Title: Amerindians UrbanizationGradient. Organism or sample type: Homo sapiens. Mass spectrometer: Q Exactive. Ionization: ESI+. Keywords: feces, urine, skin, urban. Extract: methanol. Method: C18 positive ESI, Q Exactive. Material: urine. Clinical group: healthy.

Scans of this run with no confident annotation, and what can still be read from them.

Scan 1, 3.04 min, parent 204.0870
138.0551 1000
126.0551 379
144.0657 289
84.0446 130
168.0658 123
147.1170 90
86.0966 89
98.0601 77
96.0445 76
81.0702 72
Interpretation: [M+H-H2O]+ of C8H15NO6; probably N-acetylglucosamine, CC(=O)NC1C(O)OC(CO)C(O)C1O or a near isomer. Likely class: Organooxygen compounds.
Candidates for C8H15NO6 [M+H-H2O]+, with the chance of each: N-acetylglucosamine, CC(=O)NC1C(O)OC(CO)C(O)C1O 43%; N-Acetyl-D-Mannosamine, CC(=O)NC(C=O)C(O)C(O)C(O)CO 5%; something else 52%
Annotated peaks: 168.0658 C8H10NO3+; 144.0657 C6H10NO3+; 138.0551 C7H8NO2+; 126.0551 C6H8NO2+; 98.0601 C5H8NO+; 96.0445 C5H6NO+; 86.0966 C5H12N+; 84.0446 C4H6NO+; 81.0702 C6H9+

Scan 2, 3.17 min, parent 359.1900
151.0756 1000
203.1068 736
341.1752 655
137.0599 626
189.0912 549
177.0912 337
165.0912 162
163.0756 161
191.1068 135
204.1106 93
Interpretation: No confident formula. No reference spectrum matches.

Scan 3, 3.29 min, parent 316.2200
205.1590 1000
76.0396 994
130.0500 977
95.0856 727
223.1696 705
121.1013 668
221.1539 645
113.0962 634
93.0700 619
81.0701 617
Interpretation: By mass alone: 95.0856 C7H11+, 93.0700 C7H9+, 81.0701 C6H9+, 76.0396 C2H6NO2+. No confident formula. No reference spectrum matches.

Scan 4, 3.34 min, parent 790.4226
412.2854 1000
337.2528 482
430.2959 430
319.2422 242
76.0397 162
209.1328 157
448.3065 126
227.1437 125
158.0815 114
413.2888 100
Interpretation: Best ion formula, uncertain: C38H64NO16+.
Annotated peaks: 448.3065 C26H42NO5+; 430.2959 C26H40NO4+; 412.2854 C26H38NO3+; 337.2528 C24H33O+; 319.2422 C24H31+; 227.1437 C16H19O+; 209.1328 C16H17+; 158.0815 C7H12NO3+; 76.0397 C2H6NO2+

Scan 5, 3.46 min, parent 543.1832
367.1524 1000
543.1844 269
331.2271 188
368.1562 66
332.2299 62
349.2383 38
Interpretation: Best ion formula, uncertain: C26H32NaO11+.
Annotated peaks: 543.1844 C26H32NaO11+ (precursor); 367.1524 C20H24NaO5+

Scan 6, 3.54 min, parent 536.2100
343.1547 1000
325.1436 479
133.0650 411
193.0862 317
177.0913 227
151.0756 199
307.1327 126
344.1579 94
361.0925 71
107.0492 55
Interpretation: By mass alone: 107.0492 C7H7O+. Formula candidates: C21H34N3O13+ (100% of fragment height). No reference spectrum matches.

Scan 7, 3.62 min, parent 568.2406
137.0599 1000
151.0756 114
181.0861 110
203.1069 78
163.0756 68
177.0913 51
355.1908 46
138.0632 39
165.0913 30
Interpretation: Ion C27H38NO12+, likely [M+NH4]+ of C27H34O12; structure open. This ion alone may not settle the call.
Annotated peaks: 355.1908 C22H27O4+; 203.1069 C13H15O2+; 181.0861 C10H13O3+; 177.0913 C11H13O2+; 163.0756 C10H11O2+; 151.0756 C9H11O2+; 137.0599 C8H9O2+

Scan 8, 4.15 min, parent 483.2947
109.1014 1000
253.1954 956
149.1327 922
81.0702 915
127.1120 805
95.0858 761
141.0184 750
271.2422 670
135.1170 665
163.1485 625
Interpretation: Formula candidates: C26H43O8+ (100% of fragment height). Under C26H43O8+: main product ions: 271.2422 C20H31+, 253.1954 C19H25+, 163.1485 C12H19+, 149.1327 C11H17+, 141.0184 C6H5O4+, 135.1170 C10H15+, 127.1120 C8H15O+, 109.1014 C8H13+, 95.0858 C7H11+, 81.0702 C6H9+. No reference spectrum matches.

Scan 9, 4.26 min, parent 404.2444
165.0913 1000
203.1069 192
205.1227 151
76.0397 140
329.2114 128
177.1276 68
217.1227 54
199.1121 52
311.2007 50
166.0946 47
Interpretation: Ion C23H34NO5+, likely [M+H]+ of C23H33NO5; structure open.
Candidates for C23H33NO5 [M+H]+, with the chance of each: CC(=CCCC1(C)CCc2c(C)c(O)c(C)c(C)c2O1)CCC(=O)NCC(=O)O (in silico) 13%; something else 87%
Annotated peaks: 329.2114 C21H29O3+; 311.2007 C21H27O2+; 217.1227 C14H17O2+; 205.1227 C13H17O2+; 203.1069 C13H15O2+; 199.1121 C14H15O+; 177.1276 C12H17O+; 165.0913 C10H13O2+; 76.0397 C2H6NO2+

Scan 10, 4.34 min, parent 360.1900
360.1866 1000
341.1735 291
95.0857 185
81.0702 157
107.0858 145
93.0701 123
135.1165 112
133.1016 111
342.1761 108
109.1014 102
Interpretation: By mass alone: 135.1165 C10H15+, 133.1016 C10H13+, 109.1014 C8H13+, 107.0858 C8H11+, 95.0857 C7H11+, 93.0701 C7H9+, 81.0702 C6H9+. No confident formula. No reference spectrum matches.

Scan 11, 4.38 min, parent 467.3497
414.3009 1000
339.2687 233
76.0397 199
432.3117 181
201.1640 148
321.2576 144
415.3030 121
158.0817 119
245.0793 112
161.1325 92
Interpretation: [M+NH4]+ of C26H43NO5; probably Glycoursodeoxycholic acid, CC(CCC(=O)NCC(=O)O)C1CCC2C3C(O)CC4CC(O)CCC4(C)C3CCC12C or a near isomer. Likely class: Steroids and steroid derivatives.
Annotated peaks: 432.3117 C26H42NO4+; 414.3009 C26H40NO3+; 339.2687 C24H35O+; 321.2576 C24H33+; 201.1640 C15H21+; 161.1325 C12H17+; 158.0817 C7H12NO3+; 76.0397 C2H6NO2+

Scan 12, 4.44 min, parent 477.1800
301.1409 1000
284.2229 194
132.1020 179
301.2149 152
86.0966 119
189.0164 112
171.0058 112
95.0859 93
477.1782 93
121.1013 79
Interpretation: By mass alone: 121.1013 C9H13+, 95.0859 C7H11+, 86.0966 C5H12N+. Formula candidates: C18H35N2NaO7PS+ (100% of fragment height). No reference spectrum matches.

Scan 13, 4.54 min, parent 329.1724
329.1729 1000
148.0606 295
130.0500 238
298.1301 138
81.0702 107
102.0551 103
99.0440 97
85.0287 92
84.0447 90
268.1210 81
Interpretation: Ion formula C18H26NaO4+; adduct and structure open. This ion alone may not settle the call.

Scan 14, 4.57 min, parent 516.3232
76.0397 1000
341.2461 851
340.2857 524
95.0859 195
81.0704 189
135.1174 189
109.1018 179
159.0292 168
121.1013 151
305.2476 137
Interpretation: By mass alone: 135.1174 C10H15+, 121.1013 C9H13+, 109.1018 C8H13+, 95.0859 C7H11+, 81.0704 C6H9+, 76.0397 C2H6NO2+. Formula candidates: C32H42N3O3+ (92% of fragment height). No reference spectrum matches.

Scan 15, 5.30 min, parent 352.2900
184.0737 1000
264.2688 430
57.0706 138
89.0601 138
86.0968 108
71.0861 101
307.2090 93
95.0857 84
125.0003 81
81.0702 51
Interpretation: By mass alone: 95.0857 C7H11+, 89.0601 C4H9O2+, 86.0968 C5H12N+, 81.0702 C6H9+, 71.0861 C5H11+, 57.0706 C4H9+. No confident formula. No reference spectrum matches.

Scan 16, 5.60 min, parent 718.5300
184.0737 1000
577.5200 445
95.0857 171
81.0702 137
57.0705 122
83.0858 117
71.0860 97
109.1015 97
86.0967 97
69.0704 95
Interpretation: Best ion formula, uncertain: C39H75NO8P+. What was isolated is the M+2 isotope of that ion.

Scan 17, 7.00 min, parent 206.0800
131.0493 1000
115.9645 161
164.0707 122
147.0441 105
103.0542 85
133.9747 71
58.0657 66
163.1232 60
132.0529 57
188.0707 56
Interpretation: Ion C11H12NO3+, likely [M+H]+ of C11H11NO3; structure open.
Annotated peaks: 188.0707 C11H10NO2+; 164.0707 C9H10NO2+; 147.0441 C9H7O2+; 131.0493 C9H7O+; 103.0542 C8H7+; 58.0657 C3H8N+

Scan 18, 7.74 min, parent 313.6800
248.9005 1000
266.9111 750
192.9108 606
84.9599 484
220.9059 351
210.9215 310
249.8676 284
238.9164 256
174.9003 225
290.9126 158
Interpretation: Reads as inorganic or metal-containing ion.

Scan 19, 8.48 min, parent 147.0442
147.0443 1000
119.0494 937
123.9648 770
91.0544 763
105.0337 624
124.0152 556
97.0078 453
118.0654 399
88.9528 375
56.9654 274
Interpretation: Ion formula C9H7O2+; adduct and structure open.
